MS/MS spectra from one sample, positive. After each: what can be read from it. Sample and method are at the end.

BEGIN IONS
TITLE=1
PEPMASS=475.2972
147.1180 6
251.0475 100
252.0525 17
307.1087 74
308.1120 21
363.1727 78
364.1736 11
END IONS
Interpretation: C28H44O4P+; most likely C28H43O4P as [M+H]+. No structure assigned. Estimated probability 0.87. Observed at 8.3 min.
Peak assignments: 363.1727 = C20H28O4P+; 307.1087 = C16H20O4P+
Structure candidates for C28H43O4P [M+H]+, most likely first: bis(2,4-ditert-butylphenyl) hydrogen phosphate, CC(C)(C)c1ccc(OP(=O)(O)Oc2ccc(C(C)(C)C)cc2C(C)(C)C)c(C(C)(C)C)c1 0.30; bis(2,6-ditert-butylphenyl) hydrogen phosphate, CC(C)(C)c1cccc(C(C)(C)C)c1OP(=O)(O)Oc1c(C(C)(C)C)cccc1C(C)(C)C 0.07; CC(C)(C)CC(C)(C)c1ccc(OP(=O)(O)Oc2ccc(C(C)(C)CC(C)(C)C)cc2)cc1 0.04; bis(3,5-ditert-butylphenyl) hydrogen phosphate, CC(C)(C)c1cc(OP(=O)(O)Oc2cc(C(C)(C)C)cc(C(C)(C)C)c2)cc(C(C)(C)C)c1 0.03; not listed 0.56

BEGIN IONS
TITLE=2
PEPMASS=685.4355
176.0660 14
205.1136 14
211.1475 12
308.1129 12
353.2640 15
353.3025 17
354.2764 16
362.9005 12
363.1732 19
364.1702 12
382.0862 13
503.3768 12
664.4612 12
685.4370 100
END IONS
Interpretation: Ion formula C42H63NaO4P+; adduct and structure open. This ion alone may not settle the call. Observed at 8.4 min.

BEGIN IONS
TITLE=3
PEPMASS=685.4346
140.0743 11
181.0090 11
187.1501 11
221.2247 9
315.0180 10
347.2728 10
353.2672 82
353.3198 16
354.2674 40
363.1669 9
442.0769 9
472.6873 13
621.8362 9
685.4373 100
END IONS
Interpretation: Ion formula probably C42H63NaO4P+. This ion alone may not settle the call. Observed at 8.5 min.

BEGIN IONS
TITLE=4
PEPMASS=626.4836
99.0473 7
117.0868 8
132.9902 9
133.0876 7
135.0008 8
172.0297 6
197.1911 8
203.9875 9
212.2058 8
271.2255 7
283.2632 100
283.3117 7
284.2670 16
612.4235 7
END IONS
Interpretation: Ion formula probably C32H68NO10+. Estimated probability 0.53. Observed at 8.8 min.
Peak assignments: 283.2632 = C18H35O2+; 271.2255 = C16H31O3+

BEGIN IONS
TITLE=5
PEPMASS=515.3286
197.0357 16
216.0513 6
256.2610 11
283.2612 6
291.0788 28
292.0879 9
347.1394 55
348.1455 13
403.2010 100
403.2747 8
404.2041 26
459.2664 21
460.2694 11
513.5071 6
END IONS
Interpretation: C31H48O4P+; most likely C31H47O4P as [M+H]+. No structure assigned. Estimated probability 0.85. Observed at 9.6 min.
Peak assignments: 459.2664 = C27H40O4P+; 403.2010 = C23H32O4P+; 347.1394 = C19H24O4P+; 291.0788 = C15H16O4P+; 197.0357 = C9H10O3P+
Structure candidates for C31H47O4P [M+H]+, most likely first: CC(=O)CP(=O)(Oc1ccc(C(C)(C)C)cc1C(C)(C)C)Oc1ccc(C(C)(C)C)cc1C(C)(C)C (in silico) 0.06; CC(C)(C)c1cc2c(c(C(C)(C)C)c1)OP(=O)(O)Oc1c(cc(C(C)(C)C)cc1C(C)(C)C)CCC2 0.06; not listed 0.88

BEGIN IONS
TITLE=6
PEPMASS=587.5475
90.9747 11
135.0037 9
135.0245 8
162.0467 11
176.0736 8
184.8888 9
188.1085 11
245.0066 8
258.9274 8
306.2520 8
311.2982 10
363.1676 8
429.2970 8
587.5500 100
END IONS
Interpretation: Ion formula probably C36H72N2NaO2+. This ion alone may not settle the call. Observed at 11.0 min.

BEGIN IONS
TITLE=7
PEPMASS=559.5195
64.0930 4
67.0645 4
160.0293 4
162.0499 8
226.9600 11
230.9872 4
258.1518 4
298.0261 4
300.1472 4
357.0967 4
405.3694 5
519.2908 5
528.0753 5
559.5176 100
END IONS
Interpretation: Ion formula probably C34H68N2NaO2+. This ion alone may not settle the call. Observed at 11.0 min.

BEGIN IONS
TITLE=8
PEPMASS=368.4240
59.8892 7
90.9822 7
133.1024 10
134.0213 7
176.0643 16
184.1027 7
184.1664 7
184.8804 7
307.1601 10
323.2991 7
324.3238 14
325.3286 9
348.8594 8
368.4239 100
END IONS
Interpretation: Ion formula probably C25H54N+. A better scan would help confirm this. Observed at 11.3 min.

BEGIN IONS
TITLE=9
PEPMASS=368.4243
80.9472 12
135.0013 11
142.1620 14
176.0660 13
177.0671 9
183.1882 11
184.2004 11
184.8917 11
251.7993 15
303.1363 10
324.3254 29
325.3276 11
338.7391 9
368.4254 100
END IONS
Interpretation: Ion formula probably C25H54N+. A better scan would help confirm this. Much of the strong signal is not assigned to this ion. Observed at 11.9 min.

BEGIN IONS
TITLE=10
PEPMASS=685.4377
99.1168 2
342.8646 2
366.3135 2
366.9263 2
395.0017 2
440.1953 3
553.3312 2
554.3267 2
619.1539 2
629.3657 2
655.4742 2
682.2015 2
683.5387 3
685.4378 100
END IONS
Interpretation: Ion formula probably C42H63NaO4P+. This ion alone may not settle the call. Observed at 12.9 min.

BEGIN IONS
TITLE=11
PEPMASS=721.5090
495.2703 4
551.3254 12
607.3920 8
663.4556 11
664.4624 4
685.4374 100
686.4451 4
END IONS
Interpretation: Ion formula probably C44H70N2O4P+. This ion alone may not settle the call. Much of the strong signal is not assigned to this ion. Observed at 13.0 min.

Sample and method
Species named by the depositors: Homo sapiens
MS platform: maXis
Preparation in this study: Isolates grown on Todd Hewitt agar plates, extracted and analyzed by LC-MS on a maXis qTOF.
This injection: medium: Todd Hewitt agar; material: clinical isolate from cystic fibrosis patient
Title: CF Strains Todd Hewitt Agar
